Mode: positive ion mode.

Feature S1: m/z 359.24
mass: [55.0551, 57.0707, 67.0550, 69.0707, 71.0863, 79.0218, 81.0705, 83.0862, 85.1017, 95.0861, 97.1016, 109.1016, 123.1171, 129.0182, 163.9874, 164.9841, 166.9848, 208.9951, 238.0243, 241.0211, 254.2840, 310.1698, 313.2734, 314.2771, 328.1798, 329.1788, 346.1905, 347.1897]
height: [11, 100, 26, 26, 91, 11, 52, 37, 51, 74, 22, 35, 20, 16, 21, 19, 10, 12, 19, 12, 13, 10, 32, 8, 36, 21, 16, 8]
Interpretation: Low-mass fragments fit 123.1171 C9H15+, 109.1016 C8H13+, 97.1016 C7H13+, 95.0861 C7H11+, 85.1017 C6H13+, 83.0862 C6H11+, 81.0705 C6H9+, 71.0863 C5H11+, 69.0707 C5H9+, 67.0550 C5H7+, 57.0707 C4H9+, 55.0551 C4H7+. Formula: undetermined. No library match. It comes off at 38.9 min.

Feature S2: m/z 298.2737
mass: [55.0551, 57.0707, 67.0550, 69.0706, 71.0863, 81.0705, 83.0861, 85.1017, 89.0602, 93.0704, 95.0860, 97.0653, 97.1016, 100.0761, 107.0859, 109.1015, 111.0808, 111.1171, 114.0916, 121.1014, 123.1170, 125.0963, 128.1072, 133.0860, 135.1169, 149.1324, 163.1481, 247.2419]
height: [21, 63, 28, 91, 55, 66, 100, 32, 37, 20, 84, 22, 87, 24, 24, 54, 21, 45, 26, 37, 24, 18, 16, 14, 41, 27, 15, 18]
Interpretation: Low-mass fragments fit 123.1170 C9H15+, 114.0916 C6H12NO+, 111.1171 C8H15+, 111.0808 C7H11O+, 109.1015 C8H13+, 100.0761 C5H10NO+, 97.1016 C7H13+, 97.0653 C6H9O+, 95.0860 C7H11+, 93.0704 C7H9+, 89.0602 C4H9O2+, 85.1017 C6H13+, 83.0861 C6H11+, 81.0705 C6H9+, 71.0863 C5H11+, 69.0706 C5H9+, 67.0550 C5H7+, 57.0707 C4H9+, 55.0551 C4H7+. Often a marker: 89.0602 (polyethylene glycol unit); isomers are possible. Formula: undetermined. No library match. It comes off at 38.9 min.

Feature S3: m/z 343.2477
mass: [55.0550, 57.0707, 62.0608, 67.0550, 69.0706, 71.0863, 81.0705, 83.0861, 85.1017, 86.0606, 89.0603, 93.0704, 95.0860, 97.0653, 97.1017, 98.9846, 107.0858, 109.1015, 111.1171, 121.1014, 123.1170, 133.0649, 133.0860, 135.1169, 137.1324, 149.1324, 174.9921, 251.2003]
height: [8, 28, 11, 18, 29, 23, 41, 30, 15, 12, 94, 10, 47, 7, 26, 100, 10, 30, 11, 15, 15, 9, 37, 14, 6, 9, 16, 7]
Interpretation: Low-mass fragments fit 149.1324 C11H17+, 137.1324 C10H17+, 135.1169 C10H15+, 123.1170 C9H15+, 121.1014 C9H13+, 111.1171 C8H15+, 109.1015 C8H13+, 107.0858 C8H11+, 97.1017 C7H13+, 97.0653 C6H9O+, 95.0860 C7H11+, 93.0704 C7H9+, 89.0603 C4H9O2+, 86.0606 C4H8NO+, 85.1017 C6H13+, 83.0861 C6H11+, 81.0705 C6H9+, 71.0863 C5H11+, 69.0706 C5H9+, 67.0550 C5H7+, 62.0608 C2H8NO+, 57.0707 C4H9+, 55.0550 C4H7+. Often a marker: 89.0603 (polyethylene glycol unit); isomers are possible. Formula: undetermined. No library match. It comes off at 38.9 min.

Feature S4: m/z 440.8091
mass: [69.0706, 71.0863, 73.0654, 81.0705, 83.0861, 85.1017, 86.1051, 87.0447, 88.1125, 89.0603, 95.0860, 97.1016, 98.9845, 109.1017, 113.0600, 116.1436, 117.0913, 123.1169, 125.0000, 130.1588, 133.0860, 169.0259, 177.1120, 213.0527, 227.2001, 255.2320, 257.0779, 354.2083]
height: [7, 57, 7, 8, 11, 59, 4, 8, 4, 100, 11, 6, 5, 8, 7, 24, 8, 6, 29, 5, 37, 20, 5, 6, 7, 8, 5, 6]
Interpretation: Low-mass fragments fit 123.1169 C9H15+, 117.0913 C6H13O2+, 116.1436 C7H18N+, 113.0600 C6H9O2+, 109.1017 C8H13+, 97.1016 C7H13+, 95.0860 C7H11+, 89.0603 C4H9O2+, 87.0447 C4H7O2+, 85.1017 C6H13+, 83.0861 C6H11+, 81.0705 C6H9+, 73.0654 C4H9O+, 71.0863 C5H11+, 69.0706 C5H9+. Often a marker: 89.0603 (polyethylene glycol unit); isomers are possible. Formula: undetermined. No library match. It comes off at 38.9 min.

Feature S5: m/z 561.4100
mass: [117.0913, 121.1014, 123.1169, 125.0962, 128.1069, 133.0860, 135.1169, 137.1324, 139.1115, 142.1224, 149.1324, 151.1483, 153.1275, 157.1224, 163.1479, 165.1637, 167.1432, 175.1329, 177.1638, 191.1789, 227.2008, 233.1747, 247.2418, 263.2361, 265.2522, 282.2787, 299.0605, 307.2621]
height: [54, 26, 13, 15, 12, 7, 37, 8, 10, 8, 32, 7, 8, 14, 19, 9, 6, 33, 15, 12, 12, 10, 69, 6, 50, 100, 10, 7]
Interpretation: Low-mass fragments fit 151.1483 C11H19+, 137.1324 C10H17+, 135.1169 C10H15+, 123.1169 C9H15+, 121.1014 C9H13+, 117.0913 C6H13O2+. Formula: undetermined. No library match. It comes off at 38.9 min.

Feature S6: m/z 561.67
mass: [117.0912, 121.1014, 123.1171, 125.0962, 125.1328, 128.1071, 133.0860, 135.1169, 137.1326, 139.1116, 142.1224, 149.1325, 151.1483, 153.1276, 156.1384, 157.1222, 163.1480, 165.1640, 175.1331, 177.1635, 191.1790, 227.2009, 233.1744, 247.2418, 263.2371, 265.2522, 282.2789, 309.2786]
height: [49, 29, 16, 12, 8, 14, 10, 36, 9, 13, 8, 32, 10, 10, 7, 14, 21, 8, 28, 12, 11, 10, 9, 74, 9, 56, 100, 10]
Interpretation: Low-mass fragments fit 165.1640 C12H21+, 151.1483 C11H19+, 149.1325 C11H17+, 137.1326 C10H17+, 135.1169 C10H15+, 125.1328 C9H17+, 123.1171 C9H15+, 121.1014 C9H13+, 117.0912 C6H13O2+. Formula: undetermined. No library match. It comes off at 39.0 min.

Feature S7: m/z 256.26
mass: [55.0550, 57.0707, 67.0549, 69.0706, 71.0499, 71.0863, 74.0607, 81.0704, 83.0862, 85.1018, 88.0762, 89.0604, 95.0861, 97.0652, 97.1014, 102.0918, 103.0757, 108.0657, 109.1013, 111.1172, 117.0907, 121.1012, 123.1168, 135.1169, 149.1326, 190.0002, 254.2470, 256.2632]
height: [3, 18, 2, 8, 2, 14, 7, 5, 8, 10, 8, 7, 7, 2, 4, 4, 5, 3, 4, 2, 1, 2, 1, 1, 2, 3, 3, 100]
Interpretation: Low-mass fragments fit 55.0550 C4H7+. Formula: undetermined. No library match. It comes off at 39.0 min.

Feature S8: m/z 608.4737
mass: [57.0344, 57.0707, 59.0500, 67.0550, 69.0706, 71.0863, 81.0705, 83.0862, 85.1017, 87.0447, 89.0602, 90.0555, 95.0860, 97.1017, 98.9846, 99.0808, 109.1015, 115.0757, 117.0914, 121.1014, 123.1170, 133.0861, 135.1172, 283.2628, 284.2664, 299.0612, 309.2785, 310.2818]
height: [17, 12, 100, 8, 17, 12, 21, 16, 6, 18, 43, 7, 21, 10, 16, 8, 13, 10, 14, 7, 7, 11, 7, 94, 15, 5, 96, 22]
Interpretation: Low-mass fragments fit 135.1172 C10H15+, 123.1170 C9H15+, 121.1014 C9H13+, 117.0914 C6H13O2+, 115.0757 C6H11O2+, 109.1015 C8H13+, 99.0808 C6H11O+, 97.1017 C7H13+, 95.0860 C7H11+, 90.0555 C3H8NO2+, 89.0602 C4H9O2+, 87.0447 C4H7O2+, 85.1017 C6H13+, 83.0862 C6H11+, 81.0705 C6H9+, 71.0863 C5H11+, 69.0706 C5H9+, 67.0550 C5H7+, 59.0500 C3H7O+, 57.0707 C4H9+, 57.0344 C3H5O+. Often a marker: 89.0602 (polyethylene glycol unit); isomers are possible. Formula: undetermined. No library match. It comes off at 39.0 min.

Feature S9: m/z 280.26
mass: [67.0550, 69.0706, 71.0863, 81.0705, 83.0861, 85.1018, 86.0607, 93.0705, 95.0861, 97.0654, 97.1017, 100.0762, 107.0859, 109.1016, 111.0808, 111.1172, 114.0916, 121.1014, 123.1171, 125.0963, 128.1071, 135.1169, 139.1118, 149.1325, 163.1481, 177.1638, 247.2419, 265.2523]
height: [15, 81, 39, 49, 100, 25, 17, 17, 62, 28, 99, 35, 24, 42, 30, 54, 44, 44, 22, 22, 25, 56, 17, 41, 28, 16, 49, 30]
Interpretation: Low-mass fragments fit 85.1018 C6H13+, 71.0863 C5H11+, 69.0706 C5H9+, 67.0550 C5H7+. Formula: undetermined. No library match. It comes off at 39.3 min.

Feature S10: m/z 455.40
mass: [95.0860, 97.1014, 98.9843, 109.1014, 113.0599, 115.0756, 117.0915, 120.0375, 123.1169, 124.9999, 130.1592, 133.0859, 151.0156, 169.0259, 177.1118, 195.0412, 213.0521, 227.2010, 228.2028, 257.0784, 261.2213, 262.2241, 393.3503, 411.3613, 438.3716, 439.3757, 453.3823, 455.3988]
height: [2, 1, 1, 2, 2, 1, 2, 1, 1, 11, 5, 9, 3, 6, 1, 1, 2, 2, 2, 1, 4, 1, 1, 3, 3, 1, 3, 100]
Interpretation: Low-mass fragments fit 130.1592 C8H20N+, 123.1169 C9H15+, 117.0915 C6H13O2+, 109.1014 C8H13+, 97.1014 C7H13+, 95.0860 C7H11+. Formula: undetermined. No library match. It comes off at 39.3 min.

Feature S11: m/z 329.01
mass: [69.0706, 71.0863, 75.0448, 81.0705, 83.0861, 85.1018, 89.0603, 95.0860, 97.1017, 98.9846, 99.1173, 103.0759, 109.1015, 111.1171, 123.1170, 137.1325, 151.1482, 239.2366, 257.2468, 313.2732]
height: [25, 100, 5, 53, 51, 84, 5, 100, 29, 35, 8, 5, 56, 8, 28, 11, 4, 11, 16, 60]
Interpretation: Low-mass fragments fit 123.1170 C9H15+, 111.1171 C8H15+, 109.1015 C8H13+, 99.1173 C7H15+, 97.1017 C7H13+, 95.0860 C7H11+, 89.0603 C4H9O2+, 85.1018 C6H13+, 83.0861 C6H11+, 81.0705 C6H9+, 71.0863 C5H11+, 69.0706 C5H9+. Formula: undetermined. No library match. It comes off at 39.4 min.

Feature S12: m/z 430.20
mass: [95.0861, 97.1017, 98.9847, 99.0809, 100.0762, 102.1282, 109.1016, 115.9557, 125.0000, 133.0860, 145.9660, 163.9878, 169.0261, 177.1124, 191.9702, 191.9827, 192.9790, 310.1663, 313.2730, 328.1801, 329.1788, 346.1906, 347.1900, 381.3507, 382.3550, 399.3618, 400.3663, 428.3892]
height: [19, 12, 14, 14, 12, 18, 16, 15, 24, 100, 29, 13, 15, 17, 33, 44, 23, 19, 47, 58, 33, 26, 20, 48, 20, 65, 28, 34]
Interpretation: Low-mass fragments fit 109.1016 C8H13+, 102.1282 C6H16N+, 100.0762 C5H10NO+, 99.0809 C6H11O+, 97.1017 C7H13+, 95.0861 C7H11+. Formula: undetermined. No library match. It comes off at 39.4 min.

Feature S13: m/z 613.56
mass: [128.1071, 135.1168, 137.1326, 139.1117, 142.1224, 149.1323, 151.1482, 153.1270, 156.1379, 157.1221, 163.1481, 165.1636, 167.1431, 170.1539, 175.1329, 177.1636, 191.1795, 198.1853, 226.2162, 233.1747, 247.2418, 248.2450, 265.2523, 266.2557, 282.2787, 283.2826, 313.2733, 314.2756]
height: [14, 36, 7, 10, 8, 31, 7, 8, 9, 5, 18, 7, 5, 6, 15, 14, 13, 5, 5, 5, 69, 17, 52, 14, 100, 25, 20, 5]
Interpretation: Low-mass fragments fit 163.1481 C12H19+, 151.1482 C11H19+, 137.1326 C10H17+, 135.1168 C10H15+. Formula: undetermined. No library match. It comes off at 39.6 min.

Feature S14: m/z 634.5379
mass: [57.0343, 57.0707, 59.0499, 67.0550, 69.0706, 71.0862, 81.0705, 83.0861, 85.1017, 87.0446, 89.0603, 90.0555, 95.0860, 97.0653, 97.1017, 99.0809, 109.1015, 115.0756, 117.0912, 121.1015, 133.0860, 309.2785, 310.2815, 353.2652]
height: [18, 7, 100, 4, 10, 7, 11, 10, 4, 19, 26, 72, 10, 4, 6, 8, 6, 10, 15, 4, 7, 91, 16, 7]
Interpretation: Low-mass fragments fit 115.0756 C6H11O2+, 109.1015 C8H13+, 99.0809 C6H11O+, 97.1017 C7H13+, 95.0860 C7H11+, 90.0555 C3H8NO2+, 89.0603 C4H9O2+, 87.0446 C4H7O2+, 83.0861 C6H11+, 81.0705 C6H9+, 71.0862 C5H11+, 69.0706 C5H9+, 59.0499 C3H7O+, 57.0707 C4H9+, 57.0343 C3H5O+. Often a marker: 89.0603 (polyethylene glycol unit); isomers are possible. Formula: undetermined. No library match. It comes off at 39.6 min.

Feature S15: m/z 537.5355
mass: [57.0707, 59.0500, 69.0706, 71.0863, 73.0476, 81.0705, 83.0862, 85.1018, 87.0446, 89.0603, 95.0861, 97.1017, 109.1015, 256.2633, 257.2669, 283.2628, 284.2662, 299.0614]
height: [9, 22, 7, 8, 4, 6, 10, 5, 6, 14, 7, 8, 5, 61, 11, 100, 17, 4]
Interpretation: Low-mass fragments fit 97.1017 C7H13+, 95.0861 C7H11+, 89.0603 C4H9O2+, 87.0446 C4H7O2+, 85.1018 C6H13+, 83.0862 C6H11+, 81.0705 C6H9+, 71.0863 C5H11+, 69.0706 C5H9+, 59.0500 C3H7O+, 57.0707 C4H9+. Formula: undetermined. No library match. It comes off at 39.6 min.

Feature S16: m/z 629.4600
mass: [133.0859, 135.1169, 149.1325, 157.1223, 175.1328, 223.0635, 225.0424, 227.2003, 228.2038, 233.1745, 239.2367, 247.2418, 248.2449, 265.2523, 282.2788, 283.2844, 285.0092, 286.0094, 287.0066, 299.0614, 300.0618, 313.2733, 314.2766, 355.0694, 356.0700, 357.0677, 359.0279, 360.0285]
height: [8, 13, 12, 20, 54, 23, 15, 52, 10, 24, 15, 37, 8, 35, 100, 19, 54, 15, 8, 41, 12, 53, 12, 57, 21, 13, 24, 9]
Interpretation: Likely siloxane background ion. This scan alone may not settle the call. It comes off at 39.9 min.

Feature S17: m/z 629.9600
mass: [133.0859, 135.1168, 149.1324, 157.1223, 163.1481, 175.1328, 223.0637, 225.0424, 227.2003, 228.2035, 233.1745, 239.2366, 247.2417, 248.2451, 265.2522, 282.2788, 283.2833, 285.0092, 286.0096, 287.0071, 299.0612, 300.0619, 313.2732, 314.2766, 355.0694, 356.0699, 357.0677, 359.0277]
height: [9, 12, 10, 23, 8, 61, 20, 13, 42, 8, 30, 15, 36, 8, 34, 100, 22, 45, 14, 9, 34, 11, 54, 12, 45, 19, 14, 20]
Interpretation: Likely siloxane background ion. This scan alone may not settle the call. It comes off at 39.9 min.

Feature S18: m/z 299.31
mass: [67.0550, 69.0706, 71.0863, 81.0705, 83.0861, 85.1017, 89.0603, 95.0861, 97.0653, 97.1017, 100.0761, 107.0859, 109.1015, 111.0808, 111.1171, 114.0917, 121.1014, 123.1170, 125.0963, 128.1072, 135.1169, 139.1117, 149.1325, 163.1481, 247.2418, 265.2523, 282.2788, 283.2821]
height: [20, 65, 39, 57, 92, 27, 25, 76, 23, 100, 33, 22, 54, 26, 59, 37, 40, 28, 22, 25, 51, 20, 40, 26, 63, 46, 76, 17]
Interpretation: Low-mass fragments fit 97.1017 C7H13+, 97.0653 C6H9O+, 95.0861 C7H11+, 89.0603 C4H9O2+, 85.1017 C6H13+, 83.0861 C6H11+, 81.0705 C6H9+, 71.0863 C5H11+, 69.0706 C5H9+, 67.0550 C5H7+. Often a marker: 89.0603 (polyethylene glycol unit); isomers are possible. Formula: undetermined. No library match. It comes off at 40.1 min.

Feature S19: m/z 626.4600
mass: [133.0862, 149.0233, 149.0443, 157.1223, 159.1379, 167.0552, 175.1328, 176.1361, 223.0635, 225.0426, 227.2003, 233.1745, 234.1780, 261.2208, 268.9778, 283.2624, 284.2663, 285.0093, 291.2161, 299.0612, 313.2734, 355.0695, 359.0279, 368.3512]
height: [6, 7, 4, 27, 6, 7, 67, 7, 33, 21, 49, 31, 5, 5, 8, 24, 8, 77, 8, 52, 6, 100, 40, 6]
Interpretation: Likely siloxane background ion. It comes off at 40.1 min.

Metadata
Source: Theonella swinhoei
MS platform: Q Exactive
Preparation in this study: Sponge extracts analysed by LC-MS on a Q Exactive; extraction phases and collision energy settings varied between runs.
Data set: Theonella swinhoei (white chemotype)
